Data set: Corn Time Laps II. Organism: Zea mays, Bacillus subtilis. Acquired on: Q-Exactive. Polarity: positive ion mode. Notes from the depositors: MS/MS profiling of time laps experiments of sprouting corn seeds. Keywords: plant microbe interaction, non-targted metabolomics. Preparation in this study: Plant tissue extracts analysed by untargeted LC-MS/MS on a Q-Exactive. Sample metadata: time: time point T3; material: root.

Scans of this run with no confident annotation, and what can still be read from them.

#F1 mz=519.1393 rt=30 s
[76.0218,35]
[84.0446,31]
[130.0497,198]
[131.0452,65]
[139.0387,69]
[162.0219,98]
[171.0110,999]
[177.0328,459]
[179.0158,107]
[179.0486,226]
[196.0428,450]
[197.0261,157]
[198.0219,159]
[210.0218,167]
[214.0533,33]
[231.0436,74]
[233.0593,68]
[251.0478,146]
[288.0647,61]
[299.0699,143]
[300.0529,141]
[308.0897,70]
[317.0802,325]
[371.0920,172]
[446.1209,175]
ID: Likely formula C19H26N4O11S ([M+H]+, ion C19H27N4O11S+).
Peaks:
446.1209 C17H24N3O9S+ (loss of C2H3NO2)
371.0920 C15H19N2O7S+
317.0802 C12H17N2O6S+
308.0897 C10H18N3O6S+
300.0529 C12H14NO6S+
299.0699 C12H15N2O5S+
210.0218 C9H8NO3S+
198.0219 C8H8NO3S+
197.0261 C9H9O3S+
196.0428 C9H10NO2S+
179.0158 C9H7O2S+
171.0110 C7H7O3S+
162.0219 C5H8NO3S+
139.0387 C7H7O3+
131.0452 C4H7N2O3+
130.0497 C5H8NO3+

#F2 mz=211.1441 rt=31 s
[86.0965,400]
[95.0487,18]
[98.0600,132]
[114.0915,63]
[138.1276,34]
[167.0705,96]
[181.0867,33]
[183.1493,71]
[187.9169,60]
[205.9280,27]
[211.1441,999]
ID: [M+H]+ of C11H18N2O2; a weak lead is Cyclo(proline-leucine), CC(C)CC1NC(=O)C2CCCN2C1=O or something close to it. Likely class: Carboxylic acids and derivatives.
Chance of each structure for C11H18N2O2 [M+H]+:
Cyclo(proline-leucine), CC(C)CC1NC(=O)C2CCCN2C1=O 53%
other 47%
Peaks:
211.1441 C11H19N2O2+ (precursor)
183.1493 C10H19N2O+ (loss of CO)
138.1276 C9H16N+ (loss of C2H3NO2)
114.0915 C6H12NO+ (loss of C5H7NO)
98.0600 C5H8NO+
95.0487 C6H7O+
86.0965 C5H12N+

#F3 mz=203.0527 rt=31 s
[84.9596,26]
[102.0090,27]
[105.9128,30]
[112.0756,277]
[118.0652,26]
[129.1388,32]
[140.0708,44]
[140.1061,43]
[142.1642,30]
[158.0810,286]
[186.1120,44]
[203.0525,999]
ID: No confident formula. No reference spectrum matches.
